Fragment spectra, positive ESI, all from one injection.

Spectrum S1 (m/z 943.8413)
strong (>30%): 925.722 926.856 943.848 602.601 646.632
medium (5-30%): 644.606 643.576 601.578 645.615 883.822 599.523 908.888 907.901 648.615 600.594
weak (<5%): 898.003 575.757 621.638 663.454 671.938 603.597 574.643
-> Best ion formula, uncertain: C59H111N2O6+. This ion alone may not settle the call. tR 1691 s.

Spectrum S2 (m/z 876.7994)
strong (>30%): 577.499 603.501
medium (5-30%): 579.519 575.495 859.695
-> Ion formula C55H106NO6+; adduct and structure open. A better scan would help confirm this. Much of the strong signal is not assigned to this ion. tR 1695 s.

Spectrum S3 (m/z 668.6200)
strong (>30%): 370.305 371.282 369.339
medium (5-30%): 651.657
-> Best ion formula, uncertain: C41H82NO5+. A better scan would help confirm this. tR 1698 s.

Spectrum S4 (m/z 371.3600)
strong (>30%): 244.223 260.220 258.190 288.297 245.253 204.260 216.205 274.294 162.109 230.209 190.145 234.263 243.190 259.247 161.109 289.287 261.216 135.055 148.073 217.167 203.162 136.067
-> Unassigned. tR 1698 s.

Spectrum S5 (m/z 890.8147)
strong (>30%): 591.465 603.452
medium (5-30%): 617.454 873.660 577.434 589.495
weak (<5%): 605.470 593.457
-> Ion formula C56H108NO6+; adduct and structure open. A better scan would help confirm this. Much of the strong signal is not assigned to this ion. tR 1700 s.

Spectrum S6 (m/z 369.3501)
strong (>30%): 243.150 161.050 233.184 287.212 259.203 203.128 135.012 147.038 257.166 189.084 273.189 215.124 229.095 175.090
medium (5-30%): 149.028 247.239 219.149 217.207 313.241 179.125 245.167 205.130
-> Ion formula C27H45+; adduct and structure open. A better scan would help confirm this. Much of the strong signal is not assigned to this ion. tR 1702 s.

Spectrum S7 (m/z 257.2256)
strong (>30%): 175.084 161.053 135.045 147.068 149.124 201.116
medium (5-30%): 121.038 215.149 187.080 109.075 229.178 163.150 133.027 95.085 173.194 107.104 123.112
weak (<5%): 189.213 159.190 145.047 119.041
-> Ion formula C19H29+; adduct and structure open. A better scan would help confirm this. Much of the strong signal is not assigned to this ion. tR 1703 s.

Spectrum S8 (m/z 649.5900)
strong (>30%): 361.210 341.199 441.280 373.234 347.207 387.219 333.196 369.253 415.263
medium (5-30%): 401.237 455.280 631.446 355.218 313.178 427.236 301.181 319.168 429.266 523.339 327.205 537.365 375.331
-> Best ion formula, uncertain: C45H77O2+. A better scan would help confirm this. Much of the strong signal is not assigned to this ion. tR 1703 s.

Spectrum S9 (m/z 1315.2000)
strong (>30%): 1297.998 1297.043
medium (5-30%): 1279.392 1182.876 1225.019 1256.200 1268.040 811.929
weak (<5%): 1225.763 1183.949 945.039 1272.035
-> Ion formula C90H156NO4+; adduct and structure open. This ion alone may not settle the call. Much of the strong signal is not assigned to this ion. tR 1708 s.

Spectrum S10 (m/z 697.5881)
strong (>30%): 697.589 [C47H78NaO2+ (precursor)] 329.245 [C20H34NaO2+]
medium (5-30%): 369.352 [C27H45+]
weak (<5%): 161.132 147.117
-> C47H78NaO2+; most likely C47H78O2 as [M+Na]+. No structure assigned. Class: Steroids and steroid derivatives. Confidence 0.95. tR 1710 s.

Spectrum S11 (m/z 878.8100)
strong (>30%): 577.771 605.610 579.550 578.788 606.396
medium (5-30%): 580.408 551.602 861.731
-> Best ion formula, uncertain: C55H106NO6+. The selected precursor is its M+2 isotope peak. tR 1711 s.

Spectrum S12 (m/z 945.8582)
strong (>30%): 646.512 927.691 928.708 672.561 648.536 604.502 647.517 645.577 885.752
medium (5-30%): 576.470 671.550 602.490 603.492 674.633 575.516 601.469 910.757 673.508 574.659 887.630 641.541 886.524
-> Best ion formula, uncertain: C59H113N2O6+. This ion alone may not settle the call. tR 1717 s.

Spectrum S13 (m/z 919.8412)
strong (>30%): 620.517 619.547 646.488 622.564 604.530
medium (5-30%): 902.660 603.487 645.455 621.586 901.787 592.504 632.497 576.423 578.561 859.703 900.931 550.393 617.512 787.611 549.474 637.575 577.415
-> Best ion formula, uncertain: C57H111N2O6+. This ion alone may not settle the call. tR 1717 s.

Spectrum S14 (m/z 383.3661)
strong (>30%): 383.367 [C28H47+ (precursor)]
medium (5-30%): 147.117 [C11H15+] 161.132 [C12H17+] 135.117 [C10H15+] 109.101 [C8H13+] 175.148 [C13H19+] 149.133 [C11H17+] 215.179 [C16H23+ loss of C12H24] 203.179 [C15H23+ loss of C13H24] 243.211 [C18H27+ loss of C10H20] 189.164 [C14H21+ loss of C14H26] 95.085 [C7H11+] 273.258 [C20H33+ loss of C8H14] 123.117 [C9H15+] 257.226 [C19H29+ loss of C9H18]
weak (<5%): 163.148 [C12H19+] 301.289 [C22H37+ loss of C6H10] 121.101 [C9H13+] 229.195 [C17H25+ loss of C11H22] 247.242 [C18H31+ loss of C10H16] 287.273 [C21H35+ loss of C7H12] 217.195 [C16H25+ loss of C12H22]
-> Ion formula C28H47+; adduct and structure open. Class: Steroids and steroid derivatives. Confidence 1.00. tR 1717 s.
Chance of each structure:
- Campesterol, CC(C)C(C)CCC(C)C1CCC2C3CC=C4CC(O)CCC4(C)C3CCC12C as [M+H-H2O]+ (0.30)
- 6alpha-hydroxycampestanol, CC(C)C(C)CCC(C)C1CCC2C3CC(O)C4CC(O)CCC4(C)C3CCC12C as [M+H-2H2O]+ (0.04)
- none of these (0.66)

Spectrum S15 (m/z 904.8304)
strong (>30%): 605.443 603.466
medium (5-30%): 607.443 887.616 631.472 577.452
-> Best ion formula, uncertain: C57H110NO6+. Much of the strong signal is not assigned to this ion. tR 1719 s.

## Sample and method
Sample origin: Homo sapiens
Instrument: LTQ Velos ETD
Study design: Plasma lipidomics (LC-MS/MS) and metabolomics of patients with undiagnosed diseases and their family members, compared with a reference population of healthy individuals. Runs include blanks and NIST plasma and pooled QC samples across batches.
Material: blood plasma
Method: LC-MS/MS lipidomics, positive mode
Clinical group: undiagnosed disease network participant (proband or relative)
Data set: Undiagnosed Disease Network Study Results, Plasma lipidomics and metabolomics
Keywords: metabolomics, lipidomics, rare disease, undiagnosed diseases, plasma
